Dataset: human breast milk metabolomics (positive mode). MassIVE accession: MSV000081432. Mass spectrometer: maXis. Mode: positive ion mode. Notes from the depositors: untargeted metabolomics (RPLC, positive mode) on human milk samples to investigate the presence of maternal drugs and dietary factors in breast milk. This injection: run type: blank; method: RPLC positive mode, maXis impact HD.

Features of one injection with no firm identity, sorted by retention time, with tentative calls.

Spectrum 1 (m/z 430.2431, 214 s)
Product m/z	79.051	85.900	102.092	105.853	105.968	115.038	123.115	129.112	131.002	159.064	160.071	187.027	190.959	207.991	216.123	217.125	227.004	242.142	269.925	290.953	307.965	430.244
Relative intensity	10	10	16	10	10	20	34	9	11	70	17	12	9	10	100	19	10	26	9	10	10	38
ann	-	-	C5H12NO+	-	-	C5H7O3+ (piece *C(=O)CCC(=O)OC)	C9H15+	-	-	C7H11O4+ (piece *CCOC(=O)CCC(=O)OC)	-	-	-	-	C10H18NO4+	-	-	-	-	-	-	precursor
Annotation: Likely COC(=O)CCC(=O)OCCN1C(C)(C)CC(OC(=O)CCC(=O)OC)CC1(C)C (C21H35NO8, [M+H]+). A better scan would help confirm this. Estimated probability 0.73.
Chance of each structure for C21H35NO8 [M+H]+: COC(=O)CCC(=O)OCCN1C(C)(C)CC(OC(=O)CCC(=O)OC)CC1(C)C: 73%; other: 27%

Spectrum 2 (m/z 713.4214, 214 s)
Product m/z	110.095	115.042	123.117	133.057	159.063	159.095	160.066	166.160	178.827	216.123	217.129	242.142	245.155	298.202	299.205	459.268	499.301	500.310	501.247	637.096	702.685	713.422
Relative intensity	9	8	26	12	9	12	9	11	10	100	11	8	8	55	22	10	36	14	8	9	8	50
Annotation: Low-mass fragments fit 166.160 C11H20N+, 123.117 C9H15+.

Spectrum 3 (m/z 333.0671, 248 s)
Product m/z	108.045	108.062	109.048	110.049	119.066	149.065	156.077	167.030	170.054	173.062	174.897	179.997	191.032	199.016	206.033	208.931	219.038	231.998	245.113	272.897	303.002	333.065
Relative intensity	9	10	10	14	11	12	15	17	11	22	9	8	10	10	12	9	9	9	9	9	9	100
ann	C6H6NO+	-	-	-	-	-	-	-	C4H9N3NaO3+ loss of C8H5NOS	-	-	-	-	-	-	-	C8H8N2NaO4+ loss of C4H6N2S	-	-	-	-	precursor
Annotation: Tentatively Sulfadimethoxine, COc1cc(NS(=O)(=O)c2ccc(N)cc2)nc(OC)n1 or a related isomer (C12H14N4O4S, [M+Na]+). Another ion of the same compound would help confirm this. Estimated probability 0.66.

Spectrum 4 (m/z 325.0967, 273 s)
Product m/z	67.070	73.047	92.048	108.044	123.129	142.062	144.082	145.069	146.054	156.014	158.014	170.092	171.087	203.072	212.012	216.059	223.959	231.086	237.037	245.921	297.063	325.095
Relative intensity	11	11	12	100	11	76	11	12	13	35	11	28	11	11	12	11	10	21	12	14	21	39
ann	-	-	-	C6H6NO+	-	C5H8N3O2+ loss of C8H9NO2S	C10H10N+ loss of C3H7N3O4S	C7H13OS+ loss of C6H4N4O3	-	-	-	C7H12N3O2+ loss of C6H5NO2S	C6H11N4O2+ loss of C7H6O2S	-	C7H6N3O3S+ loss of C6H11NO	C11H10N3S+ loss of C2H7NO4	-	C11H11N4O2+ loss of C2H6O2S	-	-	-	precursor
Annotation: Ion formula probably C13H17N4O4S+. Estimated probability 0.57.
Chance of each structure for C13H16N4O4S [M+H]+: CCOc1ncnc(NS(=O)(=O)c2ccc(N)cc2)c1OC: 10%; other: 90%

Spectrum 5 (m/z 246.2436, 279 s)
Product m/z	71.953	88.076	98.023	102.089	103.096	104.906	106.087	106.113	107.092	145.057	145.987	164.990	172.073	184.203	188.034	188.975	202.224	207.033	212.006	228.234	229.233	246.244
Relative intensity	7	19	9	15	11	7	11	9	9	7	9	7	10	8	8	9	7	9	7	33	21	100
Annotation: Ion formula probably C14H32NO2+.

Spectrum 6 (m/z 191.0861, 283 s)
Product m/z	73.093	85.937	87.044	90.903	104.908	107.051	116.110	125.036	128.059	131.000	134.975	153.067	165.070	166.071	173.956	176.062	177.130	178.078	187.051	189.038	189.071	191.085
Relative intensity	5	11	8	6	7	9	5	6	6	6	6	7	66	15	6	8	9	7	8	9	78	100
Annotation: Ion formula probably C15H11+.

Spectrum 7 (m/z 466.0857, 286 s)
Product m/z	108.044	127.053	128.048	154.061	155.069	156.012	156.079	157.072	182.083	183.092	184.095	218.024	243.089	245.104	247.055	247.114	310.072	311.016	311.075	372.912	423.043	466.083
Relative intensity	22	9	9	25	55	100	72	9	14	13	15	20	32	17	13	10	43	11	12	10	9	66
ann	C6H6NO+	C10H7+	-	C6H8N3O2+	-	C6H6NO2S+	-	C5H9N4O2+	C9H12NO3+	-	-	-	-	-	-	-	-	C12H11N2O4S2+ loss of C6H9N3O2	-	-	C16H15N4O6S2+ loss of C2H5N	precursor
Annotation: Likely formula C18H19N5O6S2 ([M+H]+, ion C18H20N5O6S2+). Estimated probability 0.72.
Chance of each structure for C18H19N5O6S2 [M+H]+: COc1cc(NS(=O)(=O)c2ccc(NS(=O)(=O)c3ccc(N)cc3)cc2)nc(OC)n1: 19%; COc1ncnc(NS(=O)(=O)c2ccc(NS(=O)(=O)c3ccc(N)cc3)cc2)c1OC: 16%; other: 65%

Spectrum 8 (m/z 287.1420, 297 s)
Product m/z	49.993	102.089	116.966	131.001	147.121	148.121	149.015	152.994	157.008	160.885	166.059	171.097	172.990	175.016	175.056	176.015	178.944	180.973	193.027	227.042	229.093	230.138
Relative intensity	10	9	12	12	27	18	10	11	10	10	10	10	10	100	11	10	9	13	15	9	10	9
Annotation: Ranked ion formulas (unconfirmed): C13H23N2O3S+, score 0.18.
